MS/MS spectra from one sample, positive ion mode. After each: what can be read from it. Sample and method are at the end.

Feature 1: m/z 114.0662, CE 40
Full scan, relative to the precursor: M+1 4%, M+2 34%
72.0444;1 C3H6NO+ (CH2N2 lost) / 79.0539;1 / 86.0713;17 C3H8N3+ (CO lost) / 114.0662;100 precursor
-> C4H8N3O+; most likely C4H7N3O as [M+H]+. No structure assigned. Elutes at 0.3 min.
Structure candidates for C4H7N3O [M+H]+, most likely first: Creatinine, CN1CC(=O)NC1=N 0.15; something else 0.85

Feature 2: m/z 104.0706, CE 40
58.0654;23 C3H8N+ (CH2O2 lost) / 60.0810;59 C3H10N+ (CO2 lost) / 61.0108;3 / 69.0335;22 C4H5O+ (H2O + NH3 lost) / 86.0601;25 C4H8NO+ (H2O lost) / 87.0441;100 C4H7O2+ (NH3 lost) / 104.0710;8 precursor
-> C4H10NO2+; most likely C4H9NO2 as [M+H]+. No structure assigned. The spectrum may be mixed. Elutes at 0.3 min.
Structure candidates for C4H9NO2 [M+H]+, most likely first: gamma-Aminobutyric acid, NCCCC(=O)O 0.29; 3-Aminobutanoic acid, CC(N)CC(=O)O 0.04; something else 0.67

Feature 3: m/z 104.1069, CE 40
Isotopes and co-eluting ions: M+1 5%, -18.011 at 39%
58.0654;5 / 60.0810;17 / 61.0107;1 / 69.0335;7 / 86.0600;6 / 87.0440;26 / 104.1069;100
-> Composition C5H14NO+; not identified further. Elutes at 0.3 min.

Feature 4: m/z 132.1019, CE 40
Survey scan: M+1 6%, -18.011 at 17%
86.0964;100 C5H12N+ (CH2O2 lost)
-> [M+H]+ of C6H13NO2; a weak lead is Isoleucine, CCC(C)C(N)C(=O)O or something close to it. Likely class: Carboxylic acids and derivatives. Elutes at 0.3 min.
Structure candidates for C6H13NO2 [M+H]+, most likely first: Isoleucine, CCC(C)C(N)C(=O)O 0.53; Leucine, CC(C)CC(N)C(=O)O 0.09; Norleucine, CCCCC(N)C(=O)O 0.03; something else 0.35

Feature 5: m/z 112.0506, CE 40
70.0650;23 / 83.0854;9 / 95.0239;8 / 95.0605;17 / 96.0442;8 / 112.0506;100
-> C4H6N3O+; most likely C4H5N3O as [M+H]+. No structure assigned. The spectrum may be mixed. Elutes at 0.2 min.

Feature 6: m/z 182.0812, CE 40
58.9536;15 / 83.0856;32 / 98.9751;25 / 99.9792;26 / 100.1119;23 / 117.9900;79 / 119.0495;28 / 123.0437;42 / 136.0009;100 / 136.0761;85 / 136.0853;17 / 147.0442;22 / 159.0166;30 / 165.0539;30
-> Best ion formula, uncertain: C9H12NO3+. This spectrum alone may not be enough to confirm it. The spectrum may be mixed. Elutes at 0.2 min.

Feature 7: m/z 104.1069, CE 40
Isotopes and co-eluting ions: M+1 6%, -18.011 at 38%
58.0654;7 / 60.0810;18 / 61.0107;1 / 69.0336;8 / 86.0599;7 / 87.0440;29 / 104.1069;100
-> Composition C5H14NO+; not identified further. Elutes at 0.1 min.

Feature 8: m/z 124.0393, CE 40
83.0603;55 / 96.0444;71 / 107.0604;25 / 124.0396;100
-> C6H6NO2+; most likely C6H5NO2 as [M+H]+. No structure assigned. The spectrum may be mixed. Elutes at 0.2 min.

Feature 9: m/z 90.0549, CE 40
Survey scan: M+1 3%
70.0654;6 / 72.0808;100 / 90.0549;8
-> Composition C3H8NO2+; not identified further. Some main peaks are unassigned, so the spectrum may be mixed. Elutes at 0.1 min.

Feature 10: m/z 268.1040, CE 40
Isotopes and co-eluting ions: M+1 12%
136.0617;100 C5H6N5+
-> C10H14N5O4+; most likely C10H13N5O4 as [M+H]+. No structure assigned. A better scan would help confirm this. Elutes at 0.4 min.
Structure candidates for C10H13N5O4 [M+H]+, most likely first: Adenosine, Nc1ncnc2c1ncn2C1OC(CO)C(O)C1O 0.32; 2-(hydroxymethyl)-5-(2-imino-1H-purin-9-yl)oxolane-3,4-diol, N=c1nc2c(c[nH]1)ncn2C1OC(CO)C(O)C1O 0.05; something else 0.63

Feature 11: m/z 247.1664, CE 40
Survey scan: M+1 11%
124.0869;100 C6H10N3+ / 148.0869;7 C8H10N3+ (C4H9N3 lost) / 165.1131;4
-> Best ion formula, uncertain: C12H19N6+. Elutes at 0.2 min.

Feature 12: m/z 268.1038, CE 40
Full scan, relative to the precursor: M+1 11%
136.0617;100 C5H6N5+
-> [M+H]+ of C10H13N5O4; probably Adenosine, Nc1ncnc2c1ncn2C1OC(CO)C(O)C1O or a near isomer. Elutes at 0.1 min.
Structure candidates for C10H13N5O4 [M+H]+, most likely first: Adenosine, Nc1ncnc2c1ncn2C1OC(CO)C(O)C1O 0.39; something else 0.61

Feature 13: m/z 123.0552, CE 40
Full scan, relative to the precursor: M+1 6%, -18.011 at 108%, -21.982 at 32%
56.9256;1 / 57.0713;1 / 80.0494;9 C5H6N+ (HNCO lost) / 96.0443;3 C5H6NO+ (HCN lost) / 106.0285;1 C6H4NO+ (NH3 lost) / 120.1354;1 / 123.0552;100 precursor
-> Likely Nicotinamide, NC(=O)c1cccnc1 (C6H6N2O, [M+H]+). Elutes at 0.3 min.
Structure candidates for C6H6N2O [M+H]+, most likely first: Nicotinamide, NC(=O)c1cccnc1 0.86; something else 0.14

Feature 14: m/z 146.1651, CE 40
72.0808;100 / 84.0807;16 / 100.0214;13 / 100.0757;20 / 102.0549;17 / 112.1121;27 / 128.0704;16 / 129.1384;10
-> [M+H]+ of C7H19N3; probably spermidine, NCCCCNCCCN or a near isomer. The spectrum may be mixed. Elutes at 0.2 min.

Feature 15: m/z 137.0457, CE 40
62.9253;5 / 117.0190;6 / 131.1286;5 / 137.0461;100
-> Best ion formula, uncertain: C5H5N4O+. The spectrum may be mixed. Elutes at 0.4 min.

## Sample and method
Study organism: Homo sapiens
Instrument: Thermo Q Exactive Plus Orbitrap
Sample metadata: material: Brain; chromatography: HILIC; Water''s Xbridge amide (100 x 3mm, 3.5 um)
Study: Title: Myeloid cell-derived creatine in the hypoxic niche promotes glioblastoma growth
